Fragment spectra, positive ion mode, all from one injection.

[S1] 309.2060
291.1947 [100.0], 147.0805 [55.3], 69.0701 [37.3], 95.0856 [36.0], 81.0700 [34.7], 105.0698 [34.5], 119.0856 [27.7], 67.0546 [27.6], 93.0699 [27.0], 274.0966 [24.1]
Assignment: Neutral losses: H2O to 291.1947. Low-mass fragments fit 119.0856 C9H11+, 105.0698 C8H9+, 95.0856 C7H11+, 93.0699 C7H9+, 81.0700 C6H9+, 69.0701 C5H9+, 67.0546 C5H7+. No formula scored well. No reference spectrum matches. Retention 186 s.

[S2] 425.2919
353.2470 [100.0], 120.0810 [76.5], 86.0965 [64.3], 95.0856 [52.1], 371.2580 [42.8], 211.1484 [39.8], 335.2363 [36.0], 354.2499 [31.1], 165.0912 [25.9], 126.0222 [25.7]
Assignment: Low-mass fragments fit 120.0810 C8H10N+, 95.0856 C7H11+, 86.0965 C5H12N+. Often a marker: 120.0810 (phenylalanine immonium), 86.0965 (leucine or isoleucine immonium); isomers are possible. No formula scored well. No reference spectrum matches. Retention 187 s.

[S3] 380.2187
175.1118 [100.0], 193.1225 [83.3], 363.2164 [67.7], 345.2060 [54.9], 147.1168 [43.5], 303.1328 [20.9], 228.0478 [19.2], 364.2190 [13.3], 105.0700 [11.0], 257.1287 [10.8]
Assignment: Low-mass fragments fit 147.1168 C11H15+, 105.0700 C8H9+. No formula scored well. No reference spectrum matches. Retention 188 s.

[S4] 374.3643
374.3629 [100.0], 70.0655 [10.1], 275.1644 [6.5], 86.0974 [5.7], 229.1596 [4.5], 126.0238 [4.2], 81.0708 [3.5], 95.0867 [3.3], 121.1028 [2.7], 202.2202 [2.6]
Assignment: Low-mass fragments fit 86.0974 C5H12N+, 81.0708 C6H9+, 70.0655 C4H8N+. Often a marker: 86.0974 (leucine or isoleucine immonium), 70.0655 (proline immonium); isomers are possible. No formula scored well. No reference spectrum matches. Retention 188 s.

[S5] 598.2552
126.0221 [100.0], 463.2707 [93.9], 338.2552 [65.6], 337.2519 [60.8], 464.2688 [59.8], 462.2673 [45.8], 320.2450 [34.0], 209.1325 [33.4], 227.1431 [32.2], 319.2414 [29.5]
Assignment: No formula scored well. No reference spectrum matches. Retention 189 s.

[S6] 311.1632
311.1635 [100.0] precursor, 267.1740 [25.5] C19H23O+ loss of CO2, 250.1350 [20.0] C18H18O+•, 231.1741 [19.0], 145.1012 [16.6] C11H13+ loss of C9H10O3, 195.1201 [15.5], 147.0807 [14.5] C10H11O+ loss of C10H12O2, 131.0857 [14.0] C10H11+ loss of C10H12O3, 265.1577 [13.5] C19H21O+ loss of CH2O2, 237.1636 [13.2] C18H21+ loss of C2H2O3
Assignment: Best ion formula, uncertain: C20H23O3+. This scan alone may not settle the call. Confidence 0.69. Retention 190 s.

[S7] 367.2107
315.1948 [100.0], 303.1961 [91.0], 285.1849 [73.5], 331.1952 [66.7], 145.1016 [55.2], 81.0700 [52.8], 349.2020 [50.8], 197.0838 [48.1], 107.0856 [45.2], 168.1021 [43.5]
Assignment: Neutral losses: H2O to 349.2020, CH2O2 + H2O to 303.1961. Low-mass fragments fit 145.1016 C11H13+, 107.0856 C8H11+, 81.0700 C6H9+. No formula scored well. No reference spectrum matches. Retention 190 s.

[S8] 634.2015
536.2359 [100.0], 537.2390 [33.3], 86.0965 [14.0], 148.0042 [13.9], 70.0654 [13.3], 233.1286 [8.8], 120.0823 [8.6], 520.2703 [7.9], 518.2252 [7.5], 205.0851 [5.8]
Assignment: Low-mass fragments fit 86.0965 C5H12N+, 70.0654 C4H8N+. No formula scored well. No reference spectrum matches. Retention 190 s.

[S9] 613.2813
462.2672 [100.0] C22H40NO9+ loss of C4H9NOS2, 337.2518 [52.1], 126.0220 [44.1] C2H8NO3S+, 463.2705 [34.2], 480.2779 [31.6] C22H42NO10+ loss of C4H7NS2, 319.2414 [24.1], 498.2886 [17.7] C23H48NO6S2+ loss of C3HNO4, 209.1324 [17.0], 227.1430 [16.5] C16H19O+, 208.0638 [16.4] C7H14NO4S+
Assignment: [M+NH4]+ of C26H45NO10S2; a weak lead is 3-Sulfocholyltaurine, CC(CCC(=O)NCCS(=O)(=O)O)C1CCC2C3C(O)CC4CC(OS(=O)(=O)O)CCC4(C)C3CC(O)C12C or something close to it. Confidence 0.52. Retention 191 s.
Chance of each structure for C26H45NO10S2 [M+NH4]+: 28% 3-Sulfocholyltaurine, CC(CCC(=O)NCCS(=O)(=O)O)C1CCC2C3C(O)CC4CC(OS(=O)(=O)O)CCC4(C)C3CC(O)C12C; 14% CC(CCC(=O)NCCS(=O)(=O)O)C1CCC2C3C(OS(=O)(=O)O)CC4CC(O)CCC4(C)C3CC(O)C12C; 3% CC(CCC(=O)NCCS(=O)(=O)O)C1CCC2C3C(O)CC4CC(O)CCC4(C)C3CC(OS(=O)(=O)O)C12C (in silico); 55% none of these

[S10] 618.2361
148.0040 [100.0], 395.2555 [27.7], 520.2712 [23.0] C26H43NNaO6S+ loss of H2O4S, 502.2599 [18.3], 484.2495 [15.5], 396.2591 [7.8], 521.2746 [6.0], 503.2627 [5.6], 538.2812 [5.3] C26H45NNaO7S+ loss of SO3, 485.2538 [5.1]
Assignment: [M+Na]+ of C26H45NO10S2; a weak lead is 3-Sulfocholyltaurine, CC(CCC(=O)NCCS(=O)(=O)O)C1CCC2C3C(O)CC4CC(OS(=O)(=O)O)CCC4(C)C3CC(O)C12C or something close to it. Confidence 0.52. Retention 192 s.
Chance of each structure for C26H45NO10S2 [M+Na]+: 14% 3-Sulfocholyltaurine, CC(CCC(=O)NCCS(=O)(=O)O)C1CCC2C3C(O)CC4CC(OS(=O)(=O)O)CCC4(C)C3CC(O)C12C; 9% CC(CCC(=O)NCCS(=O)(=O)O)C1CCC2C3C(OS(=O)(=O)O)CC4CC(O)CCC4(C)C3CC(O)C12C; 7% CC(CCC(=O)NCCS(=O)(=O)O)C1CCC2C3C(OS(=O)(=O)O)C(O)C4CC(O)CCC4(C)C3CCC12C; 70% none of these

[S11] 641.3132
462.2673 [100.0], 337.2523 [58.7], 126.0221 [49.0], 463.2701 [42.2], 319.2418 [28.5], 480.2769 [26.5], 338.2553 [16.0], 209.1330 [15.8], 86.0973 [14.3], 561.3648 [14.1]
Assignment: Low-mass fragments fit 86.0973 C5H12N+. No formula scored well. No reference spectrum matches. Retention 193 s.

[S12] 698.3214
450.1699 [100.0] C21H28N3O6S+, 451.1738 [35.0], 301.1540 [23.1], 283.1432 [20.8], 180.1022 [19.2] C10H14NO2+, 698.3217 [18.7] precursor, 325.1539 [15.6], 284.1508 [14.4], 573.2358 [12.9] C28H37N4O7S+ loss of C7H11NO, 408.1589 [11.8] C19H26N3O5S+
Assignment: C35H48N5O8S+; most likely C35H47N5O8S as [M+H]+. No structure assigned. Confidence 0.85. Retention 193 s.

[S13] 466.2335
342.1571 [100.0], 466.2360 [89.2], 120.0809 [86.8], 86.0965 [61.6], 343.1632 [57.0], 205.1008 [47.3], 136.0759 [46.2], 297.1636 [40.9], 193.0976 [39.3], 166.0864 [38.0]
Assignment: Ranked ion formulas (unconfirmed): C26H32N3O5+ (score 0.50, explains 88%). If right, neutral C26H31N3O5, [M+H]+. If C26H32N3O5+: fragments: 343.1632 C19H23N2O4+, 297.1636 C23H21+, 205.1008 C16H13+, 193.0976 C10H13N2O2+, 166.0864 C9H12NO2+, 136.0759 C8H10NO+, 120.0809 C8H10N+, 86.0965 C5H12N+. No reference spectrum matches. Retention 193 s.

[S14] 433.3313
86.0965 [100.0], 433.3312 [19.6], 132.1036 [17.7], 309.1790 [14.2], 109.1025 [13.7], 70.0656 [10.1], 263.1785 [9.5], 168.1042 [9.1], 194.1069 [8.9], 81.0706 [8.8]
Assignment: Low-mass fragments fit 86.0965 C5H12N+, 81.0706 C6H9+, 70.0656 C4H8N+. Often a marker: 86.0965 (leucine or isoleucine immonium); isomers are possible. No formula scored well. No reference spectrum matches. Retention 194 s.

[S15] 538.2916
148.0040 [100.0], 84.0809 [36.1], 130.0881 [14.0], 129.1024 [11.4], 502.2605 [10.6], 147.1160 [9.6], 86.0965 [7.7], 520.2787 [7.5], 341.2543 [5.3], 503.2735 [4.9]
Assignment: Low-mass fragments fit 86.0965 C5H12N+, 84.0809 C5H10N+. Often a marker: 84.0809 (lysine or pipecolate immonium); isomers are possible. No formula scored well. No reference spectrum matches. Retention 194 s.

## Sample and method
Sample origin: Mus musculus
Instrument: Q-Exactive
Preparation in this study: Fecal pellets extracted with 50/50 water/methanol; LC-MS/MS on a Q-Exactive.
Latitude and longitude as deposited: 32.84 N, 117.26 W
Time: collection 7
Cage: 3
Dose: 8 weeks
Genotype: LDLR knockout
Setting: On counter
Material: feces
Extract: 50/50 water/methanol
Treatment: room air control
Medium: high-fat diet
Project: Mouse Fecal Metabolites
Accession: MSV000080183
